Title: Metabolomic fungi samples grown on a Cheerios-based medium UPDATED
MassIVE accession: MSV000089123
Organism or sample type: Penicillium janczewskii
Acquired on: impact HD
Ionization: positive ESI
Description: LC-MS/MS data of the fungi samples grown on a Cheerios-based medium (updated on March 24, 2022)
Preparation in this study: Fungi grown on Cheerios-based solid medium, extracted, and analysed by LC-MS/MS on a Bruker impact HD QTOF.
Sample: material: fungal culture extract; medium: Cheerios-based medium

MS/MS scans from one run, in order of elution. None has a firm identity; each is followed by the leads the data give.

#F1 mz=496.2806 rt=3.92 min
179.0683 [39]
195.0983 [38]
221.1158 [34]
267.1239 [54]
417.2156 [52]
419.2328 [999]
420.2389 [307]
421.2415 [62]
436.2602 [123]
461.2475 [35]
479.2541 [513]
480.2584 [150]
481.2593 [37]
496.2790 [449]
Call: Precursor loses NH3 to 479.2541, C2H4O2 to 436.2602. No confident formula. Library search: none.

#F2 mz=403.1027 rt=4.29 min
123.0808 [240] <C8H11O+>
263.0557 [383] <C13H11O6+ (loss of C7H8O3)>
275.0893 [219] <C15H15O5+ (loss of C5H4O4)>
277.0332 [649] <C13H9O7+ (loss of C7H10O2)>
291.0468 [893]
298.0813 [258] <C17H14O5+•>
315.0525 [347]
326.0791 [261] <C18H14O6+•>
329.0634 [999] <C17H13O7+ (loss of C3H6O2)>
341.1021 [270] <C19H17O6+ (loss of CH2O3)>
344.0901 [420] <C18H16O7+•>
359.1158 [531]
360.1158 [177]
371.1112 [428]
Call: Ion formula probably C20H19O9+.

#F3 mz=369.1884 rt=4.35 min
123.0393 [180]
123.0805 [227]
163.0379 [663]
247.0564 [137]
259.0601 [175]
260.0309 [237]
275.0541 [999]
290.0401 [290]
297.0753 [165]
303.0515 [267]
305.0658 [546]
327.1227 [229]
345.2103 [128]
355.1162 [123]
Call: Ion formula probably C17H30NaO7+. This scan alone may not settle the call. Much of the strong signal is not assigned to this ion.

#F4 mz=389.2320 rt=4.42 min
131.0840 [404] <C10H11+>
132.0425 [155]
133.0271 [303] <C8H5O2+>
145.1004 [162] <C11H13+>
150.0528 [140]
161.0585 [143] <C10H9O2+>
163.0379 [999] <C9H7O3+>
164.0428 [140]
181.0493 [437] <C9H9O4+>
231.1384 [240] <C15H19O2+ (loss of C8H14O3)>
292.2031 [126] <C18H28O3+•>
302.1884 [144] <C19H26O3+•>
371.2225 [109] <C23H31O4+ (loss of H2O)>
376.2586 [968]
Call: C23H33O5+; most likely C23H32O5 as [M+H]+. No structure assigned.

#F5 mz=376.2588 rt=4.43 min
208.1434 [53] <C11H18N3O+ (loss of C10H16O2)>
209.1272 [190] <C11H17N2O2+ (loss of C10H17NO)>
218.1269 [90] <C12H16N3O+ (loss of C9H18O2)>
219.1110 [30] <C12H15N2O2+ (loss of C9H19NO)>
275.1739 [114] <C16H23N2O2+ (loss of C5H11NO)>
276.0576 [32]
285.1111 [87]
292.2012 [260] <C16H26N3O2+ (loss of C5H8O)>
293.1856 [154] <C16H25N2O3+ (loss of C5H9N)>
302.1855 [305] <C17H24N3O2+ (loss of C4H10O)>
303.1891 [81]
311.0899 [34]
358.2480 [29] <C21H32N3O2+ (loss of H2O)>
376.2589 [999] <C21H34N3O3+ (precursor)>
Call: Tentatively CC(C)(C)C(=O)Nc1cc(NC(=O)C(C)(C)C)cc(NC(=O)C(C)(C)C)c1 (C21H33N3O3, [M+H]+).
Chance of each structure for C21H33N3O3 [M+H]+: CC(C)(C)C(=O)Nc1cc(NC(=O)C(C)(C)C)cc(NC(=O)C(C)(C)C)c1: 0.69; something else: 0.31

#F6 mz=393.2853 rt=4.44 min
149.0210 [20]
208.1427 [21]
209.1265 [62] <C11H17N2O2+ (loss of C10H20N2O)>
275.1731 [23]
292.1991 [95] <C16H26N3O2+ (loss of C5H11NO)>
293.1864 [107] <C16H25N2O3+ (loss of C5H12N2)>
302.1846 [141] <C19H26O3+•>
303.1874 [27]
305.0613 [35]
376.2592 [999] <C21H34N3O3+ (loss of NH3)>
377.2617 [236]
378.2692 [48]
Call: Tentatively CC(C)(C)C(=O)Nc1cc(NC(=O)C(C)(C)C)cc(NC(=O)C(C)(C)C)c1 (C21H33N3O3, [M+NH4]+).
Chance of each structure for C21H33N3O3 [M+NH4]+: CC(C)(C)C(=O)Nc1cc(NC(=O)C(C)(C)C)cc(NC(=O)C(C)(C)C)c1: 0.67; N-[3,5-bis(2-methylbutanoylamino)phenyl]-2-methylbutanamide, CCC(C)C(=O)Nc1cc(NC(=O)C(C)CC)cc(NC(=O)C(C)CC)c1: 0.05; something else: 0.28

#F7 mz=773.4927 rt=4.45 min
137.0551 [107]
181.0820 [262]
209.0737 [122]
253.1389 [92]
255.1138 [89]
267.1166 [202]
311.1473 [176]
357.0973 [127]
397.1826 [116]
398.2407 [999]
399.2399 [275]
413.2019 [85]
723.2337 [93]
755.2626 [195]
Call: Tentatively CC(C)(C)C(=O)Nc1cc(NC(=O)C(C)(C)C)cc(NC(=O)C(C)(C)C)c1 (C21H33N3O3, [2M+Na]+). This ion alone may not settle the call.

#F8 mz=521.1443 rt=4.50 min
257.0456 [54] <C14H9O5+>
313.1057 [329] <C18H17O5+>
314.1066 [98]
326.0773 [138] <C18H14O6+•>
327.0837 [57] <C18H15O6+ (loss of C10H10O4)>
341.1013 [999] <C19H17O6+ (loss of C9H8O4)>
342.1064 [248]
343.1097 [93]
401.0676 [56] <C23H13O7+ (loss of C5H12O3)>
457.1284 [649] <C27H21O7+ (loss of CH2O2 + H2O)>
458.1300 [251]
459.1341 [54]
485.1223 [414] <C28H21O8+ (loss of 2 H2O)>
486.1295 [117] <C28H22O8+•>
Call: Ion formula probably C28H25O10+.

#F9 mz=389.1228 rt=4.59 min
257.0442 [25]
267.0996 [38]
268.0718 [24]
283.0951 [21]
285.1111 [49] <C17H17O4+ (loss of C3H4O4)>
296.0667 [25]
311.0909 [999] <C18H15O5+ (loss of C2H6O3)>
312.0948 [194]
313.1008 [50]
339.0855 [54] <C19H15O6+ (loss of CH6O2)>
357.0974 [246] <C19H17O7+ (loss of CH4O)>
358.0996 [61]
Call: C20H21O8+; most likely C20H20O8 as [M+H]+. No structure assigned.

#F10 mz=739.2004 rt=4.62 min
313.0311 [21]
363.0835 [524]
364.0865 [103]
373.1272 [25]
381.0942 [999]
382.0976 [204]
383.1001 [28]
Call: Candidate ion formulas, none certain: C33H40O17P+ 0.28. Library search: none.

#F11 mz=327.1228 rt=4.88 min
215.0686 [17]
217.0485 [30] <C12H9O4+ (loss of C7H10O)>
243.0647 [60] <C14H11O4+ (loss of C5H8O)>
245.0421 [41] <C13H9O5+ (loss of C6H10)>
259.0600 [44] <C14H11O5+ (loss of C5H8)>
271.0594 [538] <C15H11O5+ (loss of C4H8)>
272.0628 [100]
273.0664 [15]
285.0745 [209] <C16H13O5+ (loss of C3H6)>
286.0786 [41]
297.0758 [14]
301.1066 [131] <C17H17O5+ (loss of C2H2)>
302.1112 [17]
327.1227 [999] <C19H19O5+ (precursor)>
Call: Ion formula probably C19H19O5+. Possibly formed in the source.

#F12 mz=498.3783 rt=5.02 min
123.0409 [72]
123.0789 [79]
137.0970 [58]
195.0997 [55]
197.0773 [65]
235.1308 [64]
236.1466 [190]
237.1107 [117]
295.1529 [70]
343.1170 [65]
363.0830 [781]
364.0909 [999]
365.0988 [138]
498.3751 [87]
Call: Ion formula probably C28H52NO6+. This scan alone may not settle the call. Much of the strong signal is not assigned to this ion.

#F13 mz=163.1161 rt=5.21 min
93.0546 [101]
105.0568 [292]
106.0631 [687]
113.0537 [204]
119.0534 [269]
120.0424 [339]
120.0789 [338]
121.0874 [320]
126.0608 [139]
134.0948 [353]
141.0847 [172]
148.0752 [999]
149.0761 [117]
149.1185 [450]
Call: No confident formula. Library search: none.

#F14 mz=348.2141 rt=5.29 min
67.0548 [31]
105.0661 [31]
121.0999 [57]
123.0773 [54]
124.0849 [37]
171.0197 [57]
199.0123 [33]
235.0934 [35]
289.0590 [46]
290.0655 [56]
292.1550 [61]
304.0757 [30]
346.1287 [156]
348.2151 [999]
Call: Ion formula probably C18H31NNaO4+. This scan alone may not settle the call.

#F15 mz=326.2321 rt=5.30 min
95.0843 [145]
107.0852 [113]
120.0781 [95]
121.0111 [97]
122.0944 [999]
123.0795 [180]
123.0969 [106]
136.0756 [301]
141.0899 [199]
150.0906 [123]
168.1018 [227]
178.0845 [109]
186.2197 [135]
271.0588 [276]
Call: Composition C18H32NO4+; not identified further. This scan alone may not settle the call.

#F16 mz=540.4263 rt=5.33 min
102.0900 [79] <C5H12NO+>
123.1152 [156]
179.0691 [330] <C10H11O3+>
180.0722 [72]
273.0384 [196]
283.2628 [354] <C18H35O2+>
291.0510 [70]
303.0500 [85]
340.3210 [999] <C21H42NO2+>
341.3238 [220]
359.1118 [295]
360.1159 [114]
371.1117 [91]
540.4262 [231] <C31H58NO6+ (precursor)>
Call: Ion formula probably C31H58NO6+.

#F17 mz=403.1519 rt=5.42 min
93.0688 [45] <C7H9+>
97.0646 [63] <C6H9O+>
99.0409 [43] <C3H8NaO2+>
109.0681 [52]
109.0990 [62]
123.0404 [100]
123.0795 [76] <C8H11O+>
125.0941 [39]
135.1170 [83] <C10H15+>
153.0568 [39]
169.0821 [38]
349.1654 [44]
360.1328 [999]
361.1396 [153] <C21H22NaO4+ (loss of C2H2O)>
Call: Ion formula probably C23H24NaO5+.
Chance of each structure for C23H24O5 [M+Na]+: CCC1=C(c2ccc(OC(C)=O)cc2)C(C)(C)Oc2cc(OC(C)=O)ccc21: 0.17; CC(=O)Oc1c(OC(C)=O)c2c(C)coc2c2ccc3c(c12)CCCC3(C)C: 0.03; something else: 0.80

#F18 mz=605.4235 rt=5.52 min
97.0639 [44] <C6H9O+>
123.0799 [90] <C8H11O+>
137.0563 [68]
153.0900 [48] <C9H13O2+>
169.0862 [57] <C9H13O3+>
179.1042 [49]
197.0770 [92]
211.0940 [59]
255.1198 [64]
307.1492 [47]
420.1519 [49]
557.9883 [47]
603.3873 [71]
605.4219 [999] <C30H62NaO10+ (precursor)>
Call: Tentatively Polidocanol, CCCCCCCCCCCCOCCOCCOCCOCCOCCOCCOCCOCCOCCO or a related isomer (C30H62O10, [M+Na]+). This ion alone may not settle the call.

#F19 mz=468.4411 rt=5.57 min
85.0632 [34]
102.0905 [123] <C5H12NO+>
123.1150 [56]
311.2933 [619] <C20H39O2+ (loss of C9H19NO)>
312.2984 [136]
313.3004 [23]
328.3200 [159] <C20H42NO2+ (loss of C9H16O)>
329.3242 [42]
368.3522 [999] <C23H46NO2+ (loss of C6H12O)>
369.3556 [260]
370.3576 [35]
412.3788 [22]
468.4411 [580] <C29H58NO3+ (precursor)>
Call: Tentatively CCCCCCCCCCCCCCCCCC(=O)OCCN1C(C)(C)CC(O)CC1(C)C or a related isomer (C29H57NO3, [M+H]+). Likely class: Fatty Acyls.
Chance of each structure for C29H57NO3 [M+H]+: CCCCCCCCCCCCCCCCCC(=O)OCCN1C(C)(C)CC(O)CC1(C)C: 0.63; something else: 0.37

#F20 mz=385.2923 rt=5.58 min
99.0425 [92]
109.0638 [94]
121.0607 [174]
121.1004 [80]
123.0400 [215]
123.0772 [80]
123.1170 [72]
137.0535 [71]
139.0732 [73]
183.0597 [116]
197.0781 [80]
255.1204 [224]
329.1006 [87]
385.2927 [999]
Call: Fragments with one fitting formula: 123.1170 C9H15+, 121.1004 C9H13+. No confident formula. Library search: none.

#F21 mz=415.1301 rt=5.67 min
135.1155 [64] <C10H15+>
195.0202 [57] <C10H8ClO2+>
276.9876 [73] <C13H6ClO5+ (loss of C10H18)>
289.0605 [64] <C16H14ClO3+ (loss of C7H10O2)>
301.0616 [70] <C17H14ClO3+ (loss of C6H10O2)>
344.1198 [123]
345.1241 [999] <C20H22ClO3+ (loss of C3H2O2)>
346.1260 [174]
347.1237 [262]
373.1190 [176] <C21H22ClO4+ (loss of C2H2O)>
375.1151 [74]
387.1349 [57] <C22H24ClO4+ (loss of CO)>
400.1075 [72]
415.1293 [186] <C23H24ClO5+ (precursor)>
Call: C23H24ClO5+; most likely C23H23ClO5 as [M+H]+. No structure assigned.
Chance of each structure for C23H23ClO5 [M+H]+: Rubrorotiorin, CCC(C)C=C(C)C=CC1=CC2=C(Cl)C(=O)C3(C)OC(=O)C(C(C)=O)=C3C2=CO1: 0.35; CCC(C)C=C(C)C=CC1=CC2=C(Cl)C3=C(C(C)=O)C(=O)OC3(C)C(=O)C2=CO1: 0.16; something else: 0.49

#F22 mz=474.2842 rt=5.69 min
121.1000 [486] <C9H13+>
123.1148 [592]
124.0008 [394]
182.0432 [497] <C8H8NO4+>
200.0533 [645]
202.0694 [363] <C8H12NO5+>
215.1785 [966] <C16H23+>
217.1931 [484] <C16H25+>
228.0492 [380] <C9H10NO6+>
228.0862 [371] <C10H14NO5+>
243.2096 [384] <C18H27+>
255.2102 [708] <C19H27+>
364.0919 [931]
456.2740 [999] <C27H38NO5+ (loss of H2O)>
Call: C27H40NO6+; most likely C27H39NO6 as [M+H]+. No structure assigned.

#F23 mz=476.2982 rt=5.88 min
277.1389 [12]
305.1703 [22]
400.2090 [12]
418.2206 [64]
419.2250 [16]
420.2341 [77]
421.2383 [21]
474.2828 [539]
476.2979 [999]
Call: Ion formula probably C25H43NNaO6+. This scan alone may not settle the call.

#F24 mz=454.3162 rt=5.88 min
136.0743 [190] <C8H10NO+>
149.0942 [540]
161.0584 [150] <C10H9O2+>
176.1051 [397]
178.1217 [419] <C11H16NO+>
179.0685 [225] <C10H11O3+>
202.0856 [253] <C12H12NO2+>
204.1006 [268] <C12H14NO2+>
206.0800 [999] <C11H12NO3+>
207.0835 [153]
220.0968 [121] <C12H14NO3+>
222.1119 [246] <C12H16NO3+>
248.0911 [589] <C13H14NO4+>
250.1073 [868]
Call: Ion formula probably C25H44NO6+. This ion alone may not settle the call.

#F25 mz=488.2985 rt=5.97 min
97.0650 [9] <C6H9O+>
99.0438 [10] <C5H7O2+>
123.0805 [9] <C8H11O+>
195.0984 [7] <C9H16NaO3+>
197.0768 [9] <C8H14NaO4+>
209.0760 [13]
264.1237 [15] <C14H18NO4+>
357.1476 [7]
358.1652 [8]
376.1776 [7]
432.2354 [103] <C22H35NNaO6+ (loss of C4H8)>
433.2349 [31]
434.2494 [16]
488.2988 [999] <C26H43NNaO6+ (precursor)>
Call: Ion formula probably C26H43NNaO6+. This scan alone may not settle the call.

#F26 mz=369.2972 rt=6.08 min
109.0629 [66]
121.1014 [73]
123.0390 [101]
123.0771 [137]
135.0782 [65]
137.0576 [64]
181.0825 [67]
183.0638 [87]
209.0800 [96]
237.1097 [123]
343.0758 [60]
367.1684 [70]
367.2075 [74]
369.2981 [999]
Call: Fragments with one fitting formula: 121.1014 C9H13+. No confident formula. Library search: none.

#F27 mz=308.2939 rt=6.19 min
72.0430 [999] <C3H6NO+>
81.0703 [107] <C6H9+>
95.0847 [303] <C7H11+>
100.0753 [206] <C5H10NO+>
109.0999 [146] <C8H13+ (loss of C12H25NO)>
114.0899 [441] <C6H12NO+ (loss of C14H26)>
128.1050 [559]
142.1221 [521] <C8H16NO+ (loss of C12H22)>
156.1379 [373] <C9H18NO+ (loss of C11H20)>
168.1384 [123] <C10H18NO+ (loss of C10H20)>
170.1522 [183] <C10H20NO+ (loss of C10H18)>
184.1674 [184]
212.1998 [143] <C13H26NO+ (loss of C7H12)>
308.2941 [678] <C20H38NO+ (precursor)>
Call: Tentatively the lipid FA 18:2 amide of dimethylamine (C20H37NO, [M+H]+).

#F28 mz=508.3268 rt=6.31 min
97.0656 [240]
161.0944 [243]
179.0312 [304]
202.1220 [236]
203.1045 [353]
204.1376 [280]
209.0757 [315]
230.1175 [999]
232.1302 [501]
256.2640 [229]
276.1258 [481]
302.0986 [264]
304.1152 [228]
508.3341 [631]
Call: Ion formula probably C28H46NO7+. This scan alone may not settle the call.

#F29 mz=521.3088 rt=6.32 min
123.0410 [11]
181.0829 [9] <C8H14NaO3+>
237.1079 [9] <C11H18NaO4+>
343.1179 [21]
347.1844 [9] <C18H28NaO5+ (loss of C9H18O3)>
355.1203 [12]
391.1730 [10] <C19H28NaO7+ (loss of C8H18O)>
409.1814 [14] <C19H30NaO8+ (loss of C8H16)>
447.2407 [10]
465.2466 [143] <C23H38NaO8+ (loss of C4H8)>
466.2485 [40]
467.2684 [9]
519.4964 [9]
521.3091 [999] <C27H46NaO8+ (precursor)>
Call: C27H46NaO8+; most likely C27H46O8 as [M+Na]+. No structure assigned. This scan alone may not settle the call.
